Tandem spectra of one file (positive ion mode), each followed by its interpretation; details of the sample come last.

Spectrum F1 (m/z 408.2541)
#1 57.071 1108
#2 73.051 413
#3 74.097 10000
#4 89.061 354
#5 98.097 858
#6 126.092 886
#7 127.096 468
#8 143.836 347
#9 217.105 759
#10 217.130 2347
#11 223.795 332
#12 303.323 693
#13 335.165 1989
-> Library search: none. No confident formula. By mass alone: 126.092 C7H12NO+, 98.097 C6H12N+, 74.097 C4H12N+. Retention time: 674 s.

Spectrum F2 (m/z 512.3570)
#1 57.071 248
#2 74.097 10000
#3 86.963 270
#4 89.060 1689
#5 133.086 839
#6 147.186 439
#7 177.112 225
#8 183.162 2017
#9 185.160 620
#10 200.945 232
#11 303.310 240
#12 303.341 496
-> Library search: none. Tentative formulas, best first: C28H50NO7+ (64% of fragment height). By mass alone: 133.086 C6H13O3+, 89.060 C4H9O2+, 74.097 C4H12N+. Often a marker: 89.060 (polyethylene glycol unit); isomers are possible. Retention time: 677 s.

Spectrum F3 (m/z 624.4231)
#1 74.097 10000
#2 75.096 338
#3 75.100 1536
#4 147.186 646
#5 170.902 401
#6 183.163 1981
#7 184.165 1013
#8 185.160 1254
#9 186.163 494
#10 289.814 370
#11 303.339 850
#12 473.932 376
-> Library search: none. Tentative formulas, best first: C31H63NO9P+ (36% of fragment height). By mass alone: 74.097 C4H12N+. Retention time: 679 s.

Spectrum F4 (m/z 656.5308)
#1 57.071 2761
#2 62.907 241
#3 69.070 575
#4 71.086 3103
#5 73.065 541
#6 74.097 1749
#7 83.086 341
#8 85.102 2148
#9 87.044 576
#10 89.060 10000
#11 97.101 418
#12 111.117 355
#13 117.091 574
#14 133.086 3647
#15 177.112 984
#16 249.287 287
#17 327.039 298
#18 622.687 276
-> [M+NH4]+ of C34H70O10; probably CCCCCCCCCCCCCCCCOCCOCCOCCOCCOCCOCCOCCOCCOCCO or a near isomer. Likely class: Organooxygen compounds. Retention time: 679 s.
Chance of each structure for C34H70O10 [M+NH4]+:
CCCCCCCCCCCCCCCCOCCOCCOCCOCCOCCOCCOCCOCCOCCO, p=71%
none of these, p=29%
Fragment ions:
m/z 117.091 C6H13O2+
m/z 97.101 C7H13+
m/z 87.044 C4H7O2+
m/z 85.102 C6H13+
m/z 73.065 C4H9O+
m/z 71.086 C5H11+
m/z 69.070 C5H9+
m/z 57.071 C4H9+

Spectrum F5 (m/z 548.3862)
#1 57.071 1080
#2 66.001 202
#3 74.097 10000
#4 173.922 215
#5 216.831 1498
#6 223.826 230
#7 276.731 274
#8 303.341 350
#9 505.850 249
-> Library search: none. Tentative formulas, best first: C32H55NO4P+ (38% of fragment height). By mass alone: 74.097 C4H12N+. Retention time: 679 s.

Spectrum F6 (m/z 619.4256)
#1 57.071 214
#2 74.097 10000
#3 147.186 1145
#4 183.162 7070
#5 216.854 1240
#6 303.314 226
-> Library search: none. Tentative formulas, best first: C42H55N2O2+ (53% of fragment height). By mass alone: 74.097 C4H12N+. Retention time: 679 s.

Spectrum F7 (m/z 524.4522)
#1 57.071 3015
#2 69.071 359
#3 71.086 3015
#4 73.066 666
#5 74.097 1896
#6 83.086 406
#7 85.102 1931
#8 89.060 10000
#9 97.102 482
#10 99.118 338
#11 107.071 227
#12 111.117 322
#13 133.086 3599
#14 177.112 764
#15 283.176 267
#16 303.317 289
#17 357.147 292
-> [M+NH4]+ of C28H58O7; a weak lead is CCCCCCCCCCCCCCCCOCCOCCOCCOCCOCCOCCO or something close to it. Likely class: Organooxygen compounds. Retention time: 682 s.
Chance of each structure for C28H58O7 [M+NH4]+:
CCCCCCCCCCCCCCCCOCCOCCOCCOCCOCCOCCO, p=67%
none of these, p=33%
Fragment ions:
m/z 97.102 C7H13+
m/z 85.102 C6H13+
m/z 83.086 C6H11+
m/z 73.066 C4H9O+
m/z 71.086 C5H11+
m/z 57.071 C4H9+

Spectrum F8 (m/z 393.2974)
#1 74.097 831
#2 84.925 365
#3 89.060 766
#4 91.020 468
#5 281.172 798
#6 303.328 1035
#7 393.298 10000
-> Composition C22H42NaO4+; not identified further. Another ion of the same compound would help confirm this. Retention time: 684 s.

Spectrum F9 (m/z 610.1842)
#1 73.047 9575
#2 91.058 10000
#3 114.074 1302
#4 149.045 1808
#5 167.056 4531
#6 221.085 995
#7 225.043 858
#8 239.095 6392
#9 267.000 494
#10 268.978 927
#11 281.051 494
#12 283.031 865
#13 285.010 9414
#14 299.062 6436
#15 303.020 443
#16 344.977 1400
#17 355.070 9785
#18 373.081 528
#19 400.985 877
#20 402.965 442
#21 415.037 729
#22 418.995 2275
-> Reads as siloxane background ion. Retention time: 685 s.

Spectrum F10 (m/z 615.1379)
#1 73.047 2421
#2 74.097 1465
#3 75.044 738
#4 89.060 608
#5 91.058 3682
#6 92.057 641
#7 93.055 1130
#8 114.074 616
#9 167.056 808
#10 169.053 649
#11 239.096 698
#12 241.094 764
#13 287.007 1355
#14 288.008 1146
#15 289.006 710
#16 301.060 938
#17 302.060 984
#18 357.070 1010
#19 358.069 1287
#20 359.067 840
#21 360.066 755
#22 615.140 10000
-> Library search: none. No confident formula. By mass alone: 93.055 C3H9O3+, 89.060 C4H9O2+, 75.044 C3H7O2+, 74.097 C4H12N+. Often a marker: 89.060 (polyethylene glycol unit); isomers are possible. Retention time: 686 s.

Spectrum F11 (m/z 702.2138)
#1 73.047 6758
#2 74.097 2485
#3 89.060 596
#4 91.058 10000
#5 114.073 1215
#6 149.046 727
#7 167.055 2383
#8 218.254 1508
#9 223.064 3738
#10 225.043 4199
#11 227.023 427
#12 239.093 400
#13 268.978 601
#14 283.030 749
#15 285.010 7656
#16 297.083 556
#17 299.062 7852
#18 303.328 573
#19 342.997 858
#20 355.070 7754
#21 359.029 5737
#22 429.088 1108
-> Reads as siloxane background ion. Retention time: 689 s.

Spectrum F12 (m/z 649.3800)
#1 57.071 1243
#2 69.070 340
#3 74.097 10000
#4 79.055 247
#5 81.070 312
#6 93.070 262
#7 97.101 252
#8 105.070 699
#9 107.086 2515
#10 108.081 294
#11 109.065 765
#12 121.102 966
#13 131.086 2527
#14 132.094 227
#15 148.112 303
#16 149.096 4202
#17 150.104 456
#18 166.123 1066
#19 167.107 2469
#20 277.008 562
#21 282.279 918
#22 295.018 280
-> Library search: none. No confident formula. By mass alone: 149.096 C10H13O+, 131.086 C10H11+, 121.102 C9H13+, 109.065 C7H9O+, 107.086 C8H11+, 105.070 C8H9+, 74.097 C4H12N+. Retention time: 690 s.

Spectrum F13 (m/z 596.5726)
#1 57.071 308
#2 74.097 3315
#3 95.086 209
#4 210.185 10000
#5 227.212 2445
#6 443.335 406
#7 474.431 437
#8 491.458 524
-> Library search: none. Tentative formulas, best first: C36H74N3O3+ (69% of fragment height). By mass alone: 74.097 C4H12N+. Retention time: 692 s.

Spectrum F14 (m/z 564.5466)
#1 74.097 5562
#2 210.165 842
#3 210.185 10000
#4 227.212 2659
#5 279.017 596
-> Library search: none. Tentative formulas, best first: C35H70N3O2+ (62% of fragment height). By mass alone: 74.097 C4H12N+. Retention time: 695 s.

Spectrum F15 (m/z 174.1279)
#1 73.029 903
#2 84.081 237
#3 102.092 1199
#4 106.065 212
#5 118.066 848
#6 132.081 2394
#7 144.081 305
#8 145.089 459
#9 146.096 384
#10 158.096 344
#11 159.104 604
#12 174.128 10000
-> [M+H]+ of C12H15N, probably 2,2,4-Trimethyl-1,2-dihydroquinoline, CC1=CC(C)(C)Nc2ccccc21. Likely class: Quinolines and derivatives. Retention time: 698 s.
Chance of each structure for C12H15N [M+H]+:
2,2,4-Trimethyl-1,2-dihydroquinoline, CC1=CC(C)(C)Nc2ccccc21, p=76%
none of these, p=24%
Fragment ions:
m/z 174.128 C12H16N+ precursor
m/z 159.104 C11H13N+•
m/z 158.096 C11H12N+ loss of CH4
m/z 146.096 C10H12N+ loss of C2H4
m/z 145.089 C10H11N+•
m/z 144.081 C10H10N+ loss of C2H6
m/z 132.081 C9H10N+ loss of C3H6
m/z 118.066 C8H8N+ loss of C4H8
m/z 106.065 C7H8N+ loss of C5H8
m/z 84.081 C5H10N+ loss of C7H6

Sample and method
Source given for the study: environmental samples
Instrument: Q Exactive HF
Study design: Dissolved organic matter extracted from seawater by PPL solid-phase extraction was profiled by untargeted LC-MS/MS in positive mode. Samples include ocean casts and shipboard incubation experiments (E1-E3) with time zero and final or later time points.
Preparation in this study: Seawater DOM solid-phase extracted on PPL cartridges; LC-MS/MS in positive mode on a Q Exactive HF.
Method: LC-MS/MS positive mode, Q Exactive HF
Material: seawater dissolved organic matter
Setting: ocean cast 67
Extract: PPL solid-phase extraction
Title: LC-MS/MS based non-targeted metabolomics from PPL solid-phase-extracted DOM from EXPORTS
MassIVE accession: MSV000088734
